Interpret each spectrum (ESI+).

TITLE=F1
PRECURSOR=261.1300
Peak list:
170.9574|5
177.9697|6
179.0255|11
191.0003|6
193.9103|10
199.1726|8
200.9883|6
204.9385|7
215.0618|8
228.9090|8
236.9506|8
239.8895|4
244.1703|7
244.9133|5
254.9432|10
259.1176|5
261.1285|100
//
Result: Ion formula probably C10H22NaO6+. This ion alone may not settle the call. Elutes at 2.0 min.

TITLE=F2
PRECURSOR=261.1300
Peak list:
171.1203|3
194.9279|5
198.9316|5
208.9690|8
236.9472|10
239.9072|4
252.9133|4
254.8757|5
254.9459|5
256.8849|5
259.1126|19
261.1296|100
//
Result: Ion formula C10H22NaO6+; adduct and structure open. This ion alone may not settle the call. Elutes at 2.0 min.

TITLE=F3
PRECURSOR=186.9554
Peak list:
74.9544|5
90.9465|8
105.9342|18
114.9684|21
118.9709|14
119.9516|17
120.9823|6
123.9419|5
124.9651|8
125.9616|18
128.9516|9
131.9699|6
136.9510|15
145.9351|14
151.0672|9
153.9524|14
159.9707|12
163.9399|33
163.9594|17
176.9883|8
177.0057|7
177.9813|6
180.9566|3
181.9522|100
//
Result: Reads as inorganic or metal-containing ion. Elutes at 2.1 min.

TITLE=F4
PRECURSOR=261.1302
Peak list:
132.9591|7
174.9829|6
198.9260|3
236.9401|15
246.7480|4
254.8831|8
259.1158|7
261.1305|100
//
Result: Ion formula probably C10H22NaO6+. This ion alone may not settle the call. Elutes at 2.1 min.

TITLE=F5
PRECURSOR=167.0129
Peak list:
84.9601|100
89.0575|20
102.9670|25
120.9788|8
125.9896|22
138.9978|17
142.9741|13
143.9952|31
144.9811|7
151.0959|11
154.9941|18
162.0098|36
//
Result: Reads as inorganic or metal-containing ion. Elutes at 2.1 min.

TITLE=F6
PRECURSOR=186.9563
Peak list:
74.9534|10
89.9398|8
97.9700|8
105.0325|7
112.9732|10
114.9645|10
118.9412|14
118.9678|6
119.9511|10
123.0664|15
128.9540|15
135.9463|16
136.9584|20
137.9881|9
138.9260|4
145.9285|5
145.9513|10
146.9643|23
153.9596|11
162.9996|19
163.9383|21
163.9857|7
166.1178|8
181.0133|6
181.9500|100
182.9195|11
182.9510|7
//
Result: Reads as inorganic or metal-containing ion. Elutes at 2.2 min.

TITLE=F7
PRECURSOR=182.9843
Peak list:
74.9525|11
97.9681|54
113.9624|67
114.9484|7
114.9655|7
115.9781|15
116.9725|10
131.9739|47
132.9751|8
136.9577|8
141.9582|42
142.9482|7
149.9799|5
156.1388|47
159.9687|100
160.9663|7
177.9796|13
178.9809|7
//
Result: Reads as inorganic or metal-containing ion. Elutes at 2.2 min.

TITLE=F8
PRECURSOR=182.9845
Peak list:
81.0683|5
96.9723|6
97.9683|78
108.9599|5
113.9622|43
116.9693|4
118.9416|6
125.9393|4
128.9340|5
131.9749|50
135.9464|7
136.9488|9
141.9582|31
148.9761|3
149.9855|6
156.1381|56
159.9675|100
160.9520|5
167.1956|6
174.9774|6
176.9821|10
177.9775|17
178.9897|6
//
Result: Reads as inorganic or metal-containing ion. Elutes at 2.2 min.

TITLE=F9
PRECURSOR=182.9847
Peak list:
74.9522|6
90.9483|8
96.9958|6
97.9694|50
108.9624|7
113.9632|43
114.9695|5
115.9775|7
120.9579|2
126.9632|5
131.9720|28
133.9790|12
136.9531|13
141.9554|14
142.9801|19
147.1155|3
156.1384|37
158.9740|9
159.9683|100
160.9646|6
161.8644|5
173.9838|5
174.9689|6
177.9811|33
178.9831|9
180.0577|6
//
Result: Reads as inorganic or metal-containing ion. Elutes at 2.2 min.

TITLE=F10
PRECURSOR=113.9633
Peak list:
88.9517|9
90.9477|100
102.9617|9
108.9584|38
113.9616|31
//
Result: Likely iron adduct ion: FeC2H4NO+. This scan alone may not settle the call. Elutes at 2.3 min.

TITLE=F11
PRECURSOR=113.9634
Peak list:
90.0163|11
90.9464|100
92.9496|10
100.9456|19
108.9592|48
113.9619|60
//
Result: Reads as inorganic or metal-containing ion. Elutes at 2.3 min.

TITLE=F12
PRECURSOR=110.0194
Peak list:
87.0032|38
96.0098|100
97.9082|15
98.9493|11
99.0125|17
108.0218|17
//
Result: Likely magnesium adduct ion: MgC2H7O2Na+. This scan alone may not settle the call. Elutes at 2.4 min.

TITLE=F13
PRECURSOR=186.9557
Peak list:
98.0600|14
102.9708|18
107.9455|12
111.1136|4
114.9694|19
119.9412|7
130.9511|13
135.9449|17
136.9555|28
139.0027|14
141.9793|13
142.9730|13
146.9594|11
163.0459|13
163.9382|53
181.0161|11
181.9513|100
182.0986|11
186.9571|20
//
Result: Reads as inorganic or metal-containing ion. This scan alone may not settle the call. Elutes at 2.4 min.

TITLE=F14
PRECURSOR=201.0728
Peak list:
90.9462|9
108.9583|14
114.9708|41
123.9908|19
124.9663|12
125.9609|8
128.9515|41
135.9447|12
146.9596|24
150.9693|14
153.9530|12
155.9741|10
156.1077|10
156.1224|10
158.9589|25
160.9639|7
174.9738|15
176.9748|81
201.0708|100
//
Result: Reads as inorganic or metal-containing ion. Elutes at 2.4 min.

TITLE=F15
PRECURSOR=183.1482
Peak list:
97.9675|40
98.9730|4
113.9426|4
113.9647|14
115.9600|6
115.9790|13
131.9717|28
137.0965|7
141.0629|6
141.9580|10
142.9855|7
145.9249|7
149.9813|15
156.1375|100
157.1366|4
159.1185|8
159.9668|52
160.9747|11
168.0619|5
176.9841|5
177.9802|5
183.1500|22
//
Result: C10H19N2O+; most likely C10H18N2O as [M+H]+. No structure assigned. Much of the strong signal is not assigned to this ion. Elutes at 2.7 min.

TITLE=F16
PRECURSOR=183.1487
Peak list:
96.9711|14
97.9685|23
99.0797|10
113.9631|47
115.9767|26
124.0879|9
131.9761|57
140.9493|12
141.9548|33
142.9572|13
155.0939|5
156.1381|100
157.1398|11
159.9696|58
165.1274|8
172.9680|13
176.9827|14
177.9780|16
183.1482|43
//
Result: C10H19N2O+; most likely C10H18N2O as [M+H]+. No structure assigned. Much of the strong signal is not assigned to this ion. Elutes at 2.7 min.

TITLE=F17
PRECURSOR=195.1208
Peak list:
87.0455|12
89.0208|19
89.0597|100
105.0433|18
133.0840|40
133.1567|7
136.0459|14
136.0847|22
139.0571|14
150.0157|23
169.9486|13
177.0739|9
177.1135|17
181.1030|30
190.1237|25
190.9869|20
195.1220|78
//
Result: Mass differences fit C4H8 to 139.0571. Elutes at 2.8 min.

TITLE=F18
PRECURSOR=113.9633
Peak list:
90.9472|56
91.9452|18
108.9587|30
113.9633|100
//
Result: Likely iron adduct ion: FeC2H4NO+. This scan alone may not settle the call. Elutes at 2.9 min.

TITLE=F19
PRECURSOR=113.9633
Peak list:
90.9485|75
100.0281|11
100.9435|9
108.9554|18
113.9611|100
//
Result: Likely iron adduct ion: FeC2H4NO+. This scan alone may not settle the call. Elutes at 3.0 min.

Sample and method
Instrument: maXis
Study design: Human fecal swab extracts from a citizen-science cohort were profiled by untargeted LC-MS/MS to explore the stool metabolome. Samples were chosen to contrast antibiotic use history and the number of different plants eaten per week. Swab and solvent blanks were run alongside the samples.
Run type: blank
Title: AMG 500 09202016
Keywords: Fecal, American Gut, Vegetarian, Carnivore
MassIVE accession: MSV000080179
